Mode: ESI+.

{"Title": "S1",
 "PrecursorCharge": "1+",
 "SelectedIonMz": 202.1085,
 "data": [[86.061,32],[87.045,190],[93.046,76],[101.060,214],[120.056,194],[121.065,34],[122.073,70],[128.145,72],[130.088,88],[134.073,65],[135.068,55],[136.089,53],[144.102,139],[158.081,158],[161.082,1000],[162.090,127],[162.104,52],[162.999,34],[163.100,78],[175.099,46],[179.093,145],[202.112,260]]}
The ion is C10H12N5+. A better scan would help confirm this. (p = 0.97). Observed at 388 s.
Peaks: 120.056: C6H6N3+ loss of C4H6N2 | 135.068: C6H7N4+ loss of C4H5N | 161.082: C8H9N4+ loss of C2H3N | 175.099: C9H11N4+ loss of HCN | 202.112: C10H12N5+ precursor

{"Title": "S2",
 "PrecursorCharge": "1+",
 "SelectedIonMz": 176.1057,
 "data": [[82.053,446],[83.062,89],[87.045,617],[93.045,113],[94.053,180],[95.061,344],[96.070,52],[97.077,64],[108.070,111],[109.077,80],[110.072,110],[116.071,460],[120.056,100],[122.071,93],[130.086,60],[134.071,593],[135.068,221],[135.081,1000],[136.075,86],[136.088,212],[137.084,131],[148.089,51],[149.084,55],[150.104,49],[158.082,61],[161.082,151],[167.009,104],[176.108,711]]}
Best ion formula, uncertain: C11H14NO+. Observed at 390 s.

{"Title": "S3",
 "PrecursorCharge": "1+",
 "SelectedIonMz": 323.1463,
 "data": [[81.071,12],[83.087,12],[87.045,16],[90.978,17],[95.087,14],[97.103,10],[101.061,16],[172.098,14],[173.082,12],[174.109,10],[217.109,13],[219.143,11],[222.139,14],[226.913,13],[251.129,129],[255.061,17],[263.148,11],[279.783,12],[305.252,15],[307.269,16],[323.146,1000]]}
Best ion formula, uncertain: C15H24NaO6+. A better scan would help confirm this. (p = 0.72). Observed at 396 s.
Structure candidates for C15H24O6 [M+Na]+, most likely first: 2-[2-(2-prop-2-enoyloxypropoxy)propoxy]propyl prop-2-enoate, C=CC(=O)OCC(C)OCC(C)OCC(C)OC(=O)C=C (0.11) | 3-[3-(3-prop-2-enoyloxypropoxy)propoxy]propyl prop-2-enoate, C=CC(=O)OCCCOCCCOCCCOC(=O)C=C (0.03) | C=CC(=O)OCCOC(=O)CCCCCCCCC(=O)O (in silico) (0.03) | 8-oxo-8-(4-prop-2-enoyloxybutoxy)octanoic acid, C=CC(=O)OCCCCOC(=O)CCCCCCC(=O)O (0.03) | other (0.80)
Peaks: 81.071: C6H9+ | 83.087: C6H11+ | 87.045: C4H7O2+ | 97.103: C7H13+ | 101.061: C5H9O2+ | 173.082: C8H13O4+ loss of C7H11NaO2 | 251.129: C14H19O4+ loss of CH5NaO2 | 323.146: C15H24NaO6+ precursor

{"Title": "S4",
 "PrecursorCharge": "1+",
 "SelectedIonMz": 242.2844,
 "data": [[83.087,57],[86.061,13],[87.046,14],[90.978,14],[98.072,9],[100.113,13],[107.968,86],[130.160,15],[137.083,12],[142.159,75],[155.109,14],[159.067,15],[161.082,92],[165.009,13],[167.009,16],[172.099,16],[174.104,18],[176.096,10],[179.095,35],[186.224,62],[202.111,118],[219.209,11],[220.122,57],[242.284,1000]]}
Best ion formula, uncertain: C16H36N+. Observed at 407 s.

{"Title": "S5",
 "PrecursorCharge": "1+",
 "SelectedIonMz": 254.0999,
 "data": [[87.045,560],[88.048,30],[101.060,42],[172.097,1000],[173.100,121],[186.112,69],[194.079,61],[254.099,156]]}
Tentatively 2-[acetyl(2-acetyloxyethyl)amino]ethyl acetate, CC(=O)OCCN(CCOC(C)=O)C(C)=O (C10H17NO5, [M+Na]+). Likely class: Carboxylic acids and derivatives. (p = 0.65). Observed at 407 s.
Structure candidates for C10H17NO5 [M+Na]+, most likely first: 2-[acetyl(2-acetyloxyethyl)amino]ethyl acetate, CC(=O)OCCN(CCOC(C)=O)C(C)=O (0.65) | other (0.35)
Peaks: 87.045: C4H7O2+ loss of C6H10NNaO3 | 101.060: C5H9O2+ loss of C5H8NNaO3 | 172.097: C8H14NO3+ loss of C2H3NaO2 | 186.112: C9H16NO3+ loss of CHNaO2 | 194.079: C8H13NNaO3+ loss of C2H4O2 | 254.099: C10H17NNaO5+ precursor

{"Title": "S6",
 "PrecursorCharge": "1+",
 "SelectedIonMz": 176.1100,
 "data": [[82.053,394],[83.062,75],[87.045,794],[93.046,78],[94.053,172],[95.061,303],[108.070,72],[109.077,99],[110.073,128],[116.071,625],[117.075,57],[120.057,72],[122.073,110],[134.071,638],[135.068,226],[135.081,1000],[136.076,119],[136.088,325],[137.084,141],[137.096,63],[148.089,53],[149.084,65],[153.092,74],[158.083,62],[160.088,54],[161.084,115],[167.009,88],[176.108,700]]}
Best ion formula, uncertain: C11H14NO+. Observed at 408 s.

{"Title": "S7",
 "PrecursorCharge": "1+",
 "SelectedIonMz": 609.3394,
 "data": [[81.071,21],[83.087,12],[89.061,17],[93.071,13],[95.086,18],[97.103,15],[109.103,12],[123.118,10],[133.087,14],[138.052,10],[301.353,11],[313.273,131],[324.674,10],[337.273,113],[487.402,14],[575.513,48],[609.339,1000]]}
Best ion formula, uncertain: C34H50NaO8+. A better scan would help confirm this. Observed at 410 s.

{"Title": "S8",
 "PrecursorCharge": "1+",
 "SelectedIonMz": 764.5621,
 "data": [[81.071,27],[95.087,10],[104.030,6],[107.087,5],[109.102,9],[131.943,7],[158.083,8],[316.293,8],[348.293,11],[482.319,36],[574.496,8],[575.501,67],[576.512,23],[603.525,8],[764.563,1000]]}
Tentatively the lipid HexCer 36:2;O3 (C42H79NO9, [M+Na]+). A better scan would help confirm this. (p = 0.70). Observed at 413 s.
Peaks: 95.087: C7H11+ | 107.087: C8H11+ | 109.102: C8H13+ | 575.501: C35H68NaO4+ loss of C7H11NO5 | 603.525: C38H69NO4+• | 764.563: C42H79NNaO9+ precursor

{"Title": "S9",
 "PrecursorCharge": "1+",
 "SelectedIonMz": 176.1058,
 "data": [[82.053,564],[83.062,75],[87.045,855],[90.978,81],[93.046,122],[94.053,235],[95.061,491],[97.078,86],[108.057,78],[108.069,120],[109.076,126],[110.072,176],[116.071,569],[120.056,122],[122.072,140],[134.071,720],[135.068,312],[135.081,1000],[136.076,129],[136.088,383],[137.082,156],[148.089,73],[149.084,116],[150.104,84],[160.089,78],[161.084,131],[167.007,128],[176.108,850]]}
Best ion formula, uncertain: C11H14NO+. Observed at 414 s.

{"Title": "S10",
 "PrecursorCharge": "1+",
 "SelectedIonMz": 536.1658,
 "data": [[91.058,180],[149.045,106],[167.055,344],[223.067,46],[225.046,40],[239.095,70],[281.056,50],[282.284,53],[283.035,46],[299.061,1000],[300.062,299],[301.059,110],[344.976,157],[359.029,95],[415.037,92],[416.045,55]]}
Reads as siloxane background ion. (p = 0.95). Observed at 414 s.

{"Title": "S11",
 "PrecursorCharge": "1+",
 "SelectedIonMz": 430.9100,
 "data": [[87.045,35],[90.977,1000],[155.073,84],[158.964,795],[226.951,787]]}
Reads as inorganic or metal-containing ion. (p = 0.80). Observed at 420 s.

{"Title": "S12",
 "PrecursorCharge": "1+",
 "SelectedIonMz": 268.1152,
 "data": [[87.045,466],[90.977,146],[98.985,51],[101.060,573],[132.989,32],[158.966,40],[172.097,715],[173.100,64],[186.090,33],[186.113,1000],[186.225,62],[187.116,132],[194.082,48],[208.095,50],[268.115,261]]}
Ion C11H19NNaO5+, likely [M+Na]+ of C11H19NO5; structure open. Likely class: Carboxylic acids and derivatives. Another ion of the same compound would help confirm this. (p = 0.79). Observed at 432 s.
Peaks: 87.045: C4H7O2+ loss of C7H12NNaO3 | 101.060: C5H9O2+ loss of C6H10NNaO3 | 172.097: C8H14NO3+ loss of C3H5NaO2 | 186.113: C9H16NO3+ loss of C2H3NaO2 | 194.082: C10H12NO3+ loss of CH7NaO2 | 208.095: C9H15NNaO3+ loss of C2H4O2 | 268.115: C11H19NNaO5+ precursor

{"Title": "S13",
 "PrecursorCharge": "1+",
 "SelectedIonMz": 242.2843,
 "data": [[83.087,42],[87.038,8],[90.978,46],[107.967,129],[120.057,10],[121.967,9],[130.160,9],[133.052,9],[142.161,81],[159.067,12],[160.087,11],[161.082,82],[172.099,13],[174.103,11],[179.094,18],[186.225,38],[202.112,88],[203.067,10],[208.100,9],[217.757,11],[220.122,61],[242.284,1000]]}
Best ion formula, uncertain: C16H36N+. Observed at 433 s.

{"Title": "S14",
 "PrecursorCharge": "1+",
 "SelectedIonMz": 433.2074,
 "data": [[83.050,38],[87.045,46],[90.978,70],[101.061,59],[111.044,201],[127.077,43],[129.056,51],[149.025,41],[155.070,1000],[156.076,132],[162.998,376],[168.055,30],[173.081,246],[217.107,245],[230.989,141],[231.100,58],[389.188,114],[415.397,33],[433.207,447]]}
Tentatively 1,4,7,14,17,20-hexaoxacyclohexacosane-8,13,21,26-tetrone, O=C1CCCCC(=O)OCCOCCOC(=O)CCCCC(=O)OCCOCCO1 (C20H32O10, [M+H]+). Likely class: Carboxylic acids and derivatives. A better scan would help confirm this. (p = 0.61). Observed at 436 s.
Structure candidates for C20H32O10 [M+H]+, most likely first: 1,4,7,14,17,20-hexaoxacyclohexacosane-8,13,21,26-tetrone, O=C1CCCCC(=O)OCCOCCOC(=O)CCCCC(=O)OCCOCCO1 (0.61) | other (0.39)
Peaks: 87.045: C4H7O2+ | 101.061: C5H9O2+ | 111.044: C6H7O2+ | 127.077: C7H11O2+ | 129.056: C6H9O3+ | 149.025: C8H5O3+ | 155.070: C8H11O3+ | 173.081: C8H13O4+ | 217.107: C10H17O5+ | 433.207: C20H33O10+ precursor

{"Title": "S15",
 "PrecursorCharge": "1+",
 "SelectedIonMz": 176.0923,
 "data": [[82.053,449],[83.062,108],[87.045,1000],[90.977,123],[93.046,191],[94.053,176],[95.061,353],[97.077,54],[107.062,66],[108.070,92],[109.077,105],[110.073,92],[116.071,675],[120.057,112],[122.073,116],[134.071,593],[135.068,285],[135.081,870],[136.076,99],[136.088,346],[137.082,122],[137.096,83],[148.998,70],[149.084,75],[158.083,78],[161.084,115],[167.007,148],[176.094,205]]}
Ion C7H14NO4+, likely [M+H]+ of C7H13NO4; structure open. Much of the strong signal is not assigned to this ion. Observed at 442 s.

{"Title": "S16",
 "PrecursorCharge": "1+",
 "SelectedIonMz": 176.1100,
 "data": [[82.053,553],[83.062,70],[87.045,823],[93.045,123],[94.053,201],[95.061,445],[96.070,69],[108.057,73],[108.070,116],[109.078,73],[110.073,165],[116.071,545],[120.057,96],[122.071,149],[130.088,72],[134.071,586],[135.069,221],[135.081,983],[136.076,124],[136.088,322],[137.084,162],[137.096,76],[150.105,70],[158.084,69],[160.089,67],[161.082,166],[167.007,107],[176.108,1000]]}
Best ion formula, uncertain: C11H14NO+. Observed at 445 s.

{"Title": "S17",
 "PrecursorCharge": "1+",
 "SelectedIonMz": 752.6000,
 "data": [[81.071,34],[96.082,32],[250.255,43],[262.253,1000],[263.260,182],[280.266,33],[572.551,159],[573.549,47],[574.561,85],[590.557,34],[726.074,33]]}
Ion C44H82NO8+, likely [M+H]+ of C44H81NO8; structure open. Likely class: Sphingolipids. (p = 0.78). Observed at 449 s.
Peaks: 262.253: C18H32N+

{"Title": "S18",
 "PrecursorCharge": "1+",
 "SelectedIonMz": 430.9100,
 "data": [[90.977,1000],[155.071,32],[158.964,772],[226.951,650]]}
Reads as inorganic or metal-containing ion. (p = 0.80). Observed at 450 s.

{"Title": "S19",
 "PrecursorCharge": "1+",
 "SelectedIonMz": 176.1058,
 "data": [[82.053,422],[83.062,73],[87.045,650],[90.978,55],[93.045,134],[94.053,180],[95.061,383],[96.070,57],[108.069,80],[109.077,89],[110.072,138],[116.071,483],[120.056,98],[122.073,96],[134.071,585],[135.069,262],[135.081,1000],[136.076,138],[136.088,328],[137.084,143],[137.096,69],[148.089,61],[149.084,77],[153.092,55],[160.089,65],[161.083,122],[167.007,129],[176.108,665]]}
Low-mass fragments fit 161.083 C8H9N4+, 136.076 C8H10NO+, 135.081 C9H11O+, 134.071 C7H8N3+, 120.056 C6H6N3+, 110.072 C5H8N3+, 109.077 C6H9N2+. Observed at 451 s.

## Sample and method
Organism or sample type: Zea mays
Instrument: Q-Exactive
Study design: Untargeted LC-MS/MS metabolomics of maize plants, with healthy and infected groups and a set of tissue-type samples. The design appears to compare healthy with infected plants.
Method: Q-Exactive LC-MS/MS
Dataset: 3D-Maize I
Keywords: Maize, Metabolomics, LC-MS/MS
Repository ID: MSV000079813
